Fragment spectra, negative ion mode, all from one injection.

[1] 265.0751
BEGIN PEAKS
59.0141|1.00 (C2H3O2-)
197.4407|0.17
64.8939|0.17
97.8331|0.16
129.8105|0.16
END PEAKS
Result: Likely formula C10H18O6S ([M-H]-, ion C10H17O6S-). A better scan would help confirm this. Confidence 0.73. RT 6.7 min. CE 77.

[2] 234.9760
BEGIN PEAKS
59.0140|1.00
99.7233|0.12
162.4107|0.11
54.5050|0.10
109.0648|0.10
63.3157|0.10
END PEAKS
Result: Likely inorganic or metal-containing ion. A better scan would help confirm this. Confidence 0.78. RT 6.7 min. CE 77.

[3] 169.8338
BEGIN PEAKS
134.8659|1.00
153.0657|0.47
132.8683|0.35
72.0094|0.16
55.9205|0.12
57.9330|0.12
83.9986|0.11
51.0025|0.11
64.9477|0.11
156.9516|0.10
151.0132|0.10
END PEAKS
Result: Likely inorganic or metal-containing ion. Confidence 0.80. The spectrum may be mixed. RT 6.7 min. CE 77.

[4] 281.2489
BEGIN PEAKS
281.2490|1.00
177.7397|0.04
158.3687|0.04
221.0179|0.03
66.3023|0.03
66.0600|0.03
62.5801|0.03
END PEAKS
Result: Composition C18H33O2-; not identified further. A better scan would help confirm this. RT 6.7 min. CE 77.

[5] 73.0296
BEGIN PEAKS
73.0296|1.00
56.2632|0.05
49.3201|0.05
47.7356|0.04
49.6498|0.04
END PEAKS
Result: Tentative composition C3H5O2-. A better scan would help confirm this. RT 6.7 min. CE 77.

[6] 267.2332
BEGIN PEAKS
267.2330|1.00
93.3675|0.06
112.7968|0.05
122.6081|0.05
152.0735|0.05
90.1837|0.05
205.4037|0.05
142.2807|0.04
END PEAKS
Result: Composition C17H31O2-; not identified further. A better scan would help confirm this. RT 6.7 min. CE 77.

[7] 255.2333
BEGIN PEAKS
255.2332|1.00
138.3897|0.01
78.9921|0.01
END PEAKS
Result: Composition C16H31O2-; not identified further. A better scan would help confirm this. RT 6.7 min. CE 77.

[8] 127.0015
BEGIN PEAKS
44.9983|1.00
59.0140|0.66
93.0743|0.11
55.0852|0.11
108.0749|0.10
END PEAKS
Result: Likely salt cluster ion: C3H4O4Na-. Confidence 0.97. RT 6.7 min. CE 77.

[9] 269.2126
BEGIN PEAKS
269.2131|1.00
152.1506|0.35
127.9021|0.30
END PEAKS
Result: Tentative composition C16H29O3-. A better scan would help confirm this. RT 6.7 min. CE 77.

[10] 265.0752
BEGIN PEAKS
59.0139|1.00 (C2H3O2-)
93.7146|0.15
END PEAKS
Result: Likely formula C10H18O6S ([M-H]-, ion C10H17O6S-). A better scan would help confirm this. Confidence 0.73. RT 6.7 min. CE 77.

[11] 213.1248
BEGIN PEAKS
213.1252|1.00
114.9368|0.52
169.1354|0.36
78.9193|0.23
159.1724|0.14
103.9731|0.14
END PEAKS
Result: Composition C10H17N2O3-; not identified further. A better scan would help confirm this. RT 6.7 min. CE 77.

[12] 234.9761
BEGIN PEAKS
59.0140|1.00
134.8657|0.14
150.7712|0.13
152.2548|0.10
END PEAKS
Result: Likely inorganic or metal-containing ion. A better scan would help confirm this. Confidence 0.78. RT 6.8 min. CE 77.

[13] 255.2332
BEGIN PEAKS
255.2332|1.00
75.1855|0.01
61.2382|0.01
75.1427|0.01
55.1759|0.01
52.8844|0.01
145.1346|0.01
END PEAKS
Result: Composition C16H31O2-; not identified further. A better scan would help confirm this. RT 6.8 min. CE 77.

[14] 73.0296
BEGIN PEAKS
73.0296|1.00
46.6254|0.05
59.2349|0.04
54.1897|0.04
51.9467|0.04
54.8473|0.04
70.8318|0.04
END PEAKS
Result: Composition C3H5O2-; not identified further. A better scan would help confirm this. RT 6.8 min. CE 77.

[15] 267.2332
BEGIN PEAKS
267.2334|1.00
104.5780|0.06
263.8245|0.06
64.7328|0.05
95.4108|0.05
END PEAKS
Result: Tentative composition C17H31O2-. A better scan would help confirm this. RT 6.8 min. CE 77.

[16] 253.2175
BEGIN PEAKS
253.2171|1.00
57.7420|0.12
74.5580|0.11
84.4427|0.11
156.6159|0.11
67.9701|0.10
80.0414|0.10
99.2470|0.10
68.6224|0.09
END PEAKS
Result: Composition C16H29O2-; not identified further. A better scan would help confirm this. RT 6.8 min. CE 77.

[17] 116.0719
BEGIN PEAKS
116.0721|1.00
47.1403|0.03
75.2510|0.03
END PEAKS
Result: Tentative composition C5H10NO2-. A better scan would help confirm this. RT 6.8 min. CE 77.

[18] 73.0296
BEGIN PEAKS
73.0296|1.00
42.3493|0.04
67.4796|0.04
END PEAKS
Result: Tentative composition C3H5O2-. A better scan would help confirm this. RT 6.8 min. CE 77.

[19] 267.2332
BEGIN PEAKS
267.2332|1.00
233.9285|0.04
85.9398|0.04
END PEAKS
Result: Tentative composition C17H31O2-. A better scan would help confirm this. RT 6.8 min. CE 77.

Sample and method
Sample origin: Escherichia coli
Mass spectrometer: Thermo Orbitrap Exploris 240
Sample: dose: 4x MIC; material: bacterial cell pellet; time: 4 h; strain: clinical isolate
Title: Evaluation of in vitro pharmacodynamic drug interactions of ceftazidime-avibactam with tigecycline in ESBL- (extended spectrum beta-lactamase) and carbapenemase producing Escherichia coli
